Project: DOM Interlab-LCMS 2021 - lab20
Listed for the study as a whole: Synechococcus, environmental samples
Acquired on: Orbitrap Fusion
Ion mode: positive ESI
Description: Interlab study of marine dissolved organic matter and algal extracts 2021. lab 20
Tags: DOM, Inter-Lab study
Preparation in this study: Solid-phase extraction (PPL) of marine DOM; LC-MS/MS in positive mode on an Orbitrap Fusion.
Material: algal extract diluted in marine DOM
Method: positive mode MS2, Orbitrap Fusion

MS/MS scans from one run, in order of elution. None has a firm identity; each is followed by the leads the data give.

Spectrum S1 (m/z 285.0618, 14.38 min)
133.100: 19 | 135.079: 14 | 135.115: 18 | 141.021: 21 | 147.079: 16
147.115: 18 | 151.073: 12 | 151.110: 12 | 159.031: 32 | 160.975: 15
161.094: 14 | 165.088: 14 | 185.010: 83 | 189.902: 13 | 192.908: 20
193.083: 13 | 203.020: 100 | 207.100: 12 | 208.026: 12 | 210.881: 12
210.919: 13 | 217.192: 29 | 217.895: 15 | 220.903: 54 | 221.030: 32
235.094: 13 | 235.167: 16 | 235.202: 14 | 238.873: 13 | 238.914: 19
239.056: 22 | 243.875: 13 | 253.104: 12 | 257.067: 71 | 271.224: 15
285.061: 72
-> Reads as metal adduct ion.

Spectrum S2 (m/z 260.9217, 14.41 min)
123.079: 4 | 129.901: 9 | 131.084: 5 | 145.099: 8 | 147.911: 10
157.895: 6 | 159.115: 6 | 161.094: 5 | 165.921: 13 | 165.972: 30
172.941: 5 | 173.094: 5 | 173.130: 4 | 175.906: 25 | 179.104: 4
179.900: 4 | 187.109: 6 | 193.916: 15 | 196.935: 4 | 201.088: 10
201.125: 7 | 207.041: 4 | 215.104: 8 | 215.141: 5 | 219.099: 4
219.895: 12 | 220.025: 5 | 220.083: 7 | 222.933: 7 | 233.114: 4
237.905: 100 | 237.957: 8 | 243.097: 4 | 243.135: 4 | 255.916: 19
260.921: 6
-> Reads as inorganic or metal-containing ion.

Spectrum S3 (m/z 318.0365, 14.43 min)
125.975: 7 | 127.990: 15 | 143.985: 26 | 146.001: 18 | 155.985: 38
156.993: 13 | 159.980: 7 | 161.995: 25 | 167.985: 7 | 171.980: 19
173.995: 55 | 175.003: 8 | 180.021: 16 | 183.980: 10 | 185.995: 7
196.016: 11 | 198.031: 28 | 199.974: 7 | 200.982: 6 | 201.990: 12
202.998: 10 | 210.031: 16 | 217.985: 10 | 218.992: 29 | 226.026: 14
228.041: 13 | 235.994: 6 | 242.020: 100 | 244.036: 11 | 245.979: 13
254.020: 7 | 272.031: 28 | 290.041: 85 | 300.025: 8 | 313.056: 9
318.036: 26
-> Likely iron adduct ion: FeC11H18O7+.

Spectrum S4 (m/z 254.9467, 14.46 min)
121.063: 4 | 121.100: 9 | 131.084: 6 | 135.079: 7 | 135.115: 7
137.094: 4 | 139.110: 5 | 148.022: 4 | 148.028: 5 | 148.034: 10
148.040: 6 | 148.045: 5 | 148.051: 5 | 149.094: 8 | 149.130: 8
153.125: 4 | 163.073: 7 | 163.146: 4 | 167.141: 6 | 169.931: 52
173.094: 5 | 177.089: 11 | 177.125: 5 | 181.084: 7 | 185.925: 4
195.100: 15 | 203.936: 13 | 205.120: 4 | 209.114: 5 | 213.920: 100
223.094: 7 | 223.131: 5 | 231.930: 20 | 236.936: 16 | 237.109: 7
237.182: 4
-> Mass differences fit H2O to 236.936. Formula: undetermined. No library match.

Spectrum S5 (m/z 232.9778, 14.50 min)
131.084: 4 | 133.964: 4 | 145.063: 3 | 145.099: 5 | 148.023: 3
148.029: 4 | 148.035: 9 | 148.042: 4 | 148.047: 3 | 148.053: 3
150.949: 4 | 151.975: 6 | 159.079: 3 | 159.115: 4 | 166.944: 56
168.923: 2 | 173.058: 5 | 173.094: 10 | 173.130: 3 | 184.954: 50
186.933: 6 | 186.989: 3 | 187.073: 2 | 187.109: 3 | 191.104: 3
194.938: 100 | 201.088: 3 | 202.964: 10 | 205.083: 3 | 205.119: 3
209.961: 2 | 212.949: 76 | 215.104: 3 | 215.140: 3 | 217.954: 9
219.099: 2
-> Reads as inorganic or metal-containing ion.

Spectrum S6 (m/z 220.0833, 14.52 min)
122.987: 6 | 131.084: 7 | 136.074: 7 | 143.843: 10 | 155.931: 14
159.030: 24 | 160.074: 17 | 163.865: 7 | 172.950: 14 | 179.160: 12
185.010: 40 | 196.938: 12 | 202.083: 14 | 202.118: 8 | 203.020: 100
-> Reads as metal adduct ion.

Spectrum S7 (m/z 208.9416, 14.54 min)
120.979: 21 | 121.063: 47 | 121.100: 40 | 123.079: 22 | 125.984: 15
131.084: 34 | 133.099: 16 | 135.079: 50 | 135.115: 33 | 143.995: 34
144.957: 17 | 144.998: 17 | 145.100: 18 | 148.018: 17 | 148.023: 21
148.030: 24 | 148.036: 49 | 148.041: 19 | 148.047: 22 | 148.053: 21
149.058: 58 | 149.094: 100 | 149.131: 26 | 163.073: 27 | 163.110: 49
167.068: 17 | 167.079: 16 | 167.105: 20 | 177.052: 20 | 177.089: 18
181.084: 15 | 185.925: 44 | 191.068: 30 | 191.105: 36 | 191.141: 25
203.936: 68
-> Formula: undetermined. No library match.

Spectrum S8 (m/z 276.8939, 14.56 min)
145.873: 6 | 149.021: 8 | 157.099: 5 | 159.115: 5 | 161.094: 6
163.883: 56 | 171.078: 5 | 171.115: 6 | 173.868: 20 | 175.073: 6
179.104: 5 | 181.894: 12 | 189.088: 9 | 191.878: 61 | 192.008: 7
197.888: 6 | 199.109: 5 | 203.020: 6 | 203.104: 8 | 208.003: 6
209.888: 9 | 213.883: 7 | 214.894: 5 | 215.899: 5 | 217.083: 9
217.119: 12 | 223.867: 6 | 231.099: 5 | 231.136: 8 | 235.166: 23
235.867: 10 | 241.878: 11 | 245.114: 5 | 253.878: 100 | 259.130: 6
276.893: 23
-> Reads as inorganic or metal-containing ion.

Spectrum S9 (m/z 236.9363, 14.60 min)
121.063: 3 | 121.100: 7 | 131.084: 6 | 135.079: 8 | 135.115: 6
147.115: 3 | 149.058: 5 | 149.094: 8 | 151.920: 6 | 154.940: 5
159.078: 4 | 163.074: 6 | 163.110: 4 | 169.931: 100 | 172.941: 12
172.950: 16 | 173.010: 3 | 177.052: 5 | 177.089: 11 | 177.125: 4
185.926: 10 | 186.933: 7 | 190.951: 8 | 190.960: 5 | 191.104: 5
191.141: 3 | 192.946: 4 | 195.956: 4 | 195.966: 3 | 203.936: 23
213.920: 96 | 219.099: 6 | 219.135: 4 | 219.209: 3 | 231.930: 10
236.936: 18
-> Reads as inorganic or metal-containing ion.

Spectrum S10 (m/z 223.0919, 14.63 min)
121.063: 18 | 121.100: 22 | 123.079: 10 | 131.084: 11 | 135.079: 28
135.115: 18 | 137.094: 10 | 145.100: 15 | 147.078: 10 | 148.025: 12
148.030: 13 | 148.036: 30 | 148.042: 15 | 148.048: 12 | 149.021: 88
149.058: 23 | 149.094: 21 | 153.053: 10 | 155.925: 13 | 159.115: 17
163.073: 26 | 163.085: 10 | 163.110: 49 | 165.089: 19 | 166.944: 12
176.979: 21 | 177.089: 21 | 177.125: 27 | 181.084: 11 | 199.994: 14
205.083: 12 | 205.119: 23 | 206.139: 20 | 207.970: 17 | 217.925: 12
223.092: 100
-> Ion formula C10H16NaO4+; adduct and structure open. Another ion of the same compound would help confirm this.

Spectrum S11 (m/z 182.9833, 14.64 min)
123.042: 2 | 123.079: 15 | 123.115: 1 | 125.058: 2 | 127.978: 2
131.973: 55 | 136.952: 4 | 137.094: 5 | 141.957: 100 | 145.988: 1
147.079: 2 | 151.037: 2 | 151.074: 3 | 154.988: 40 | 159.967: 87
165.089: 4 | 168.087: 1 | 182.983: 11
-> Reads as inorganic or metal-containing ion.

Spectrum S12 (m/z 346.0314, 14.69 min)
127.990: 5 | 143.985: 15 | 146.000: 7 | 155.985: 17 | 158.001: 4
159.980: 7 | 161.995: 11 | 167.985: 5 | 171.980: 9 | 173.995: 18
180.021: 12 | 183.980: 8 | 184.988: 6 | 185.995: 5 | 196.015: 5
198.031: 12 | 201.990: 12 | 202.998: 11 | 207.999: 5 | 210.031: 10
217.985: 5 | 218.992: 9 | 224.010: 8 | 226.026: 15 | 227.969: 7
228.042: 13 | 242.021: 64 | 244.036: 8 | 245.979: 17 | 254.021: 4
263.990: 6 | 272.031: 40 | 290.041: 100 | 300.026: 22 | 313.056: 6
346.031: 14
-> Likely iron adduct ion: FeC12H18O8+.

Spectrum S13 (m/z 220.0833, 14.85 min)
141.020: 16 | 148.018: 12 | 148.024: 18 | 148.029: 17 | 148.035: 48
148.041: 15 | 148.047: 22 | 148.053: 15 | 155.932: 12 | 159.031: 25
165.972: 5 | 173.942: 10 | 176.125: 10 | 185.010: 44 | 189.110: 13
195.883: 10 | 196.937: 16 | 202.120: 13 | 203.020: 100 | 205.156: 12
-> Likely calcium adduct ion: CaC7H18NO4+.

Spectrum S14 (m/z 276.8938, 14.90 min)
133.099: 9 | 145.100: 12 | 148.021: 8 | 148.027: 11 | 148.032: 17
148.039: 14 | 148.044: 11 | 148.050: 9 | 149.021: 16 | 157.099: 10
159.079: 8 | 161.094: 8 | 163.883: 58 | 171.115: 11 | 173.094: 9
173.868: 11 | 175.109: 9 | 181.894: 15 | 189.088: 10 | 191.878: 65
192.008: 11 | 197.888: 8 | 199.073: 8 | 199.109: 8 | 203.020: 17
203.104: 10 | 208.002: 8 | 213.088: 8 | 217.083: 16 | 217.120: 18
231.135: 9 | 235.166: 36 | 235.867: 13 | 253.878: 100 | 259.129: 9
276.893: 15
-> Reads as metal adduct ion.

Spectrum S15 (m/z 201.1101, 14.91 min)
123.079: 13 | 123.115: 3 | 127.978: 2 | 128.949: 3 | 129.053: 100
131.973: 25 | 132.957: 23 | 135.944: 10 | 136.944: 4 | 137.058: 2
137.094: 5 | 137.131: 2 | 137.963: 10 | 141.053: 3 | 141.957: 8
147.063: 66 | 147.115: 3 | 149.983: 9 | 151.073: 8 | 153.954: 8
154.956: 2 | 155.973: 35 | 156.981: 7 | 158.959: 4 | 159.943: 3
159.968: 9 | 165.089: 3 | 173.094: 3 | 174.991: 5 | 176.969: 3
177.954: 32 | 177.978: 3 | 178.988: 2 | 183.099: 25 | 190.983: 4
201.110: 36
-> Likely formula C10H16O4 ([M+H]+, ion C10H17O4+).
Peaks: 123.079 = C8H11O+ | 129.053 = C6H9O3+ | 137.094 = C9H13O+ | 147.063 = C6H11O4+ | 151.073 = C9H11O2+ | 183.099 = C10H15O3+ | 201.110 = C10H17O4+ (precursor)
